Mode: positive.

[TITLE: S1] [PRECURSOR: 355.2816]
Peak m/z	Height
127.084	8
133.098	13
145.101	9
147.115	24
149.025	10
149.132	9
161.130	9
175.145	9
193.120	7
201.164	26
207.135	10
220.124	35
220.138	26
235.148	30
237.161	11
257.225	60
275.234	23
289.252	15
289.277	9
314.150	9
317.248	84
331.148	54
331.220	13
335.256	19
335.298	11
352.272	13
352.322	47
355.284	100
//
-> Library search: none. Formula: undetermined. Small ions: 149.132 C11H17+, 145.101 C11H13+. RT 2.4 min.

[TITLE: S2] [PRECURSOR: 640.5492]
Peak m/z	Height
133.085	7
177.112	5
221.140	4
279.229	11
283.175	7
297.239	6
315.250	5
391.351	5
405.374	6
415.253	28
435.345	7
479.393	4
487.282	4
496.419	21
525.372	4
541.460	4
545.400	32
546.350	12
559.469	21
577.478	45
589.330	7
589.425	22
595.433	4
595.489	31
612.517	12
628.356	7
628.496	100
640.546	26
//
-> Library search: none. Formula: undetermined. Mass differences fit C2H4 to 612.517, C2H7N to 595.489. RT 2.5 min.

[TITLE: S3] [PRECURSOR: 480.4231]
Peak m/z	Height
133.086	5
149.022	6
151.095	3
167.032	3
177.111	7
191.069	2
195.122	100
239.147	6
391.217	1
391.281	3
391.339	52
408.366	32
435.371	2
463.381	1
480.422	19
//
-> Ion formula probably C26H58NO6+. Confidence 0.68. RT 2.6 min.
Ranked candidates for C26H54O6 [M+NH4]+: 2-[2-[2-[2-(2-hexadecoxyethoxy)ethoxy]ethoxy]ethoxy]ethanol, CCCCCCCCCCCCCCCCOCCOCCOCCOCCOCCO (0.30); other (0.70)
Peak assignments: 195.122 C8H19O5+; 239.147 C10H23O6+; 391.339 C22H47O5+ (loss of C4H11NO); 480.422 C26H58NO6+ precursor

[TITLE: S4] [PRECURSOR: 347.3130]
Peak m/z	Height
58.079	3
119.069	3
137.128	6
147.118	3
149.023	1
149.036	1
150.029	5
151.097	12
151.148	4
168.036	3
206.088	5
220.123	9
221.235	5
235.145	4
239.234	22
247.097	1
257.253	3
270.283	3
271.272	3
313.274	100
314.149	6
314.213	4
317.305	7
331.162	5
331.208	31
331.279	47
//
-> Ion formula probably C20H43O4+. Another ion of the same compound would help confirm this. Confidence 0.52. RT 2.7 min.
Peak assignments: 151.097 C6H15O4+; 151.148 C11H19+; 313.274 C19H37O3+ (loss of CH6O); 317.305 C19H41O3+ (loss of CH2O)

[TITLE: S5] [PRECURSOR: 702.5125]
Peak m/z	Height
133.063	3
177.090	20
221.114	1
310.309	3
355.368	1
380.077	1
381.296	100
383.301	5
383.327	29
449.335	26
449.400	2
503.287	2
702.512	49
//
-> Likely Soblidotin, CCC(C)C(C(CC(=O)N1CCCC1C(OC)C(C)C(=O)NCCc1ccccc1)OC)N(C)C(=O)C(NC(=O)C(C(C)C)N(C)C)C(C)C or a close isomer (C39H67N5O6, [M+H]+). This scan alone may not settle the call. Confidence 0.71. RT 3.6 min.
Ranked candidates for C39H67N5O6 [M+H]+: Soblidotin, CCC(C)C(C(CC(=O)N1CCCC1C(OC)C(C)C(=O)NCCc1ccccc1)OC)N(C)C(=O)C(NC(=O)C(C(C)C)N(C)C)C(C)C (0.15); other (0.85)
Peak assignments: 177.090 C11H13O2+; 381.296 C18H41N2O6+; 702.512 C39H68N5O6+ precursor

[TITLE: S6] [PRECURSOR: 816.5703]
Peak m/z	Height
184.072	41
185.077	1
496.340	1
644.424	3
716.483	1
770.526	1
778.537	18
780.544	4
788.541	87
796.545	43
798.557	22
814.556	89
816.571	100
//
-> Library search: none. Formula: undetermined. Mass differences fit H2O to 798.557, C2H4 to 788.541. RT 3.9 min.

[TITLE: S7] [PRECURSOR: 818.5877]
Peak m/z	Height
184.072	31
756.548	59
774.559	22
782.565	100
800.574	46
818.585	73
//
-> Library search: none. Formula: undetermined. Mass differences fit H2O to 800.574, 2 H2O to 782.565. RT 4.5 min.

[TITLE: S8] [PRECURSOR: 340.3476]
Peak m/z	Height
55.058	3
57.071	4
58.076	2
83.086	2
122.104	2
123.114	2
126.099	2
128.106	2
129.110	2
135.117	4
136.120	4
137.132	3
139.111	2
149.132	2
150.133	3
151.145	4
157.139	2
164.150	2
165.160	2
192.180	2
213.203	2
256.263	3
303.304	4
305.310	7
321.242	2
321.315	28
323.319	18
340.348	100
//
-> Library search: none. Formula: undetermined. Mass differences fit NH3 to 323.319, H2O + NH3 to 305.310. Small ions: 137.132 C10H17+, 135.117 C10H15+, 83.086 C6H11+. RT 4.5 min.

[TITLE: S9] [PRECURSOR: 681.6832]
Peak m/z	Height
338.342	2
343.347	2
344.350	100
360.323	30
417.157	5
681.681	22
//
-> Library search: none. Formula candidates: C43H89N2O3+ (82% of fragment height). If right, neutral C43H88N2O3, [M+H]+. If C43H89N2O3+: peaks explained: 360.323 C24H42NO+, 344.350 C21H46NO2+. RT 4.6 min.

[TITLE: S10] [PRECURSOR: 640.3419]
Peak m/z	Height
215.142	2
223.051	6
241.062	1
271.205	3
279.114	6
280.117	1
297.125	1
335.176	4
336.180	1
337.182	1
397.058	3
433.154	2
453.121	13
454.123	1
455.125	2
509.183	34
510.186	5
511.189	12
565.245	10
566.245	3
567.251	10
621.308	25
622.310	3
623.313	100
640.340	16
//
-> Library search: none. Formula candidates: C35H50N3O6S+ (85% of fragment height). Mass differences fit NH3 to 623.313. RT 4.7 min.

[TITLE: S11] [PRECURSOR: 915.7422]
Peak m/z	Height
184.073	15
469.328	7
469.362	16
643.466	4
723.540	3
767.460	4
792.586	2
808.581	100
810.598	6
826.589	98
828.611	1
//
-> Ion formula probably C58H100NaO6+. Another ion of the same compound would help confirm this. Much of the strong signal is not assigned to this ion. RT 5.6 min.

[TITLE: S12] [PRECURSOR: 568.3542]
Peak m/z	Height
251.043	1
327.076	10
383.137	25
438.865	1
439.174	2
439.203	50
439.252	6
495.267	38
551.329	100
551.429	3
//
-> C34H51NO4P+; most likely C34H47O4P as [M+NH4]+. No structure assigned. Confidence 0.90. RT 5.7 min.
Ranked candidates for C34H47O4P [M+NH4]+: bis(2,4-ditert-butylphenyl) phenyl phosphate, CC(C)(C)c1ccc(OP(=O)(Oc2ccccc2)Oc2ccc(C(C)(C)C)cc2C(C)(C)C)c(C(C)(C)C)c1 (0.22); CC(C)(C)c1ccc(OP(=O)(Oc2ccc(C(C)(C)C)cc2)Oc2ccc(C(C)(C)C)cc2C(C)(C)C)cc1 (in silico) (0.12); other (0.66)
Peak assignments: 327.076 C18H16O4P+; 439.203 C26H32O4P+; 495.267 C30H40O4P+ (loss of C4H11N); 551.329 C34H48O4P+ (loss of NH3)

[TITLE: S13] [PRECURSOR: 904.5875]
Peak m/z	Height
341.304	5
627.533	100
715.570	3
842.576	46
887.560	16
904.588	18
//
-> Ion formula C47H87NO13P+; adduct and structure open. Class: Glycerophospholipids. This scan alone may not settle the call. Confidence 0.95. RT 5.9 min.
Peak assignments: 341.304 C21H41O3+; 627.533 C41H71O4+; 887.560 C47H84O13P+ (loss of NH3); 904.588 C47H87NO13P+ precursor

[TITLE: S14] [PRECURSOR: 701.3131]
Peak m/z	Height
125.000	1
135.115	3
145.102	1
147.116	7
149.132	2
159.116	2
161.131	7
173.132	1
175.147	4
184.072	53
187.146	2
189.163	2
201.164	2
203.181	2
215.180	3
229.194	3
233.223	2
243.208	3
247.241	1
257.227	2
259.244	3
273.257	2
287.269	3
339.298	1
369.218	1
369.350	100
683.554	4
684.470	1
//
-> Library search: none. Formula candidates: C35H50NaO13+ (90% of fragment height). RT 6.0 min.

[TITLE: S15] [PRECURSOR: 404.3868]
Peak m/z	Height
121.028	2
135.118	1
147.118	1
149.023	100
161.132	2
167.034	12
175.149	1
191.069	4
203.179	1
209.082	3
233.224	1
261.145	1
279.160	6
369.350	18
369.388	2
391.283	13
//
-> Ion formula C27H50NO+; adduct and structure open. This scan alone may not settle the call. Much of the strong signal is not assigned to this ion. RT 6.2 min.

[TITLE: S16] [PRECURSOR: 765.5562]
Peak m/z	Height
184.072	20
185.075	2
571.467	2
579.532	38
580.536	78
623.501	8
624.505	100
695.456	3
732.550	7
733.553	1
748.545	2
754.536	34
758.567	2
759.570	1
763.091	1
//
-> Ion formula probably C43H78N2O7P+. This scan alone may not settle the call. Confidence 0.67. RT 6.3 min.
Peak assignments: 184.072 C5H15NO4P+; 579.532 C37H71O4+

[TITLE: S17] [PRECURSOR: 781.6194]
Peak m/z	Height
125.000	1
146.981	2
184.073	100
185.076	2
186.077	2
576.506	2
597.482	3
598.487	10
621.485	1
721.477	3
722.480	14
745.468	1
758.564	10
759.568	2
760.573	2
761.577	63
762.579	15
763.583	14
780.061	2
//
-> Ion formula probably C45H86N2O6P+. This scan alone may not settle the call. RT 6.4 min.

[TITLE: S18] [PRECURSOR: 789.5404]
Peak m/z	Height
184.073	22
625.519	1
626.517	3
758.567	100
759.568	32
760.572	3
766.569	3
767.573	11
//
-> Ion formula probably C41H78N2O10P+. RT 6.5 min.

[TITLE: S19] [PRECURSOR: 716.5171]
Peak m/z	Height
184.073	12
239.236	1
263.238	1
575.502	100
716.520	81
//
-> Ion formula probably C37H76NNaO8P+. Another ion of the same compound would help confirm this. Confidence 0.79. RT 6.5 min.
Peak assignments: 575.502 C35H68NaO4+; 716.520 C37H76NNaO8P+ precursor

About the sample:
Organism or sample type: Homo sapiens
Material: plasma
Title: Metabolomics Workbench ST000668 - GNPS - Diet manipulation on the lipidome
